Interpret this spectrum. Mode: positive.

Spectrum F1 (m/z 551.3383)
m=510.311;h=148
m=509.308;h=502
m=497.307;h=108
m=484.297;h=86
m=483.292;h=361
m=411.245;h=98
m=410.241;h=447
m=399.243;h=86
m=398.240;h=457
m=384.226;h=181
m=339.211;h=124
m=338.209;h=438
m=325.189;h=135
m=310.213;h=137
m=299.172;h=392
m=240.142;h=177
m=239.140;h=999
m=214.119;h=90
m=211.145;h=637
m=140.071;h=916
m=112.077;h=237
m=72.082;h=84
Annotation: Best ion formula, uncertain: C32H48NaO6+. This ion alone may not settle the call. RT 4.1 min.

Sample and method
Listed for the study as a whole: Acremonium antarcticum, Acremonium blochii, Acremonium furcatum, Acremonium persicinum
Acquired on: impact HD
Preparation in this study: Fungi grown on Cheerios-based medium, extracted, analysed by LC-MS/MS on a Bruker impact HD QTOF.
Method: LC-MS/MS, Bruker impact HD
Medium: Cheerios-based medium
Project: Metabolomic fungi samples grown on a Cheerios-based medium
Tags: Metabolomic, fungi, Microbes, Cheerios
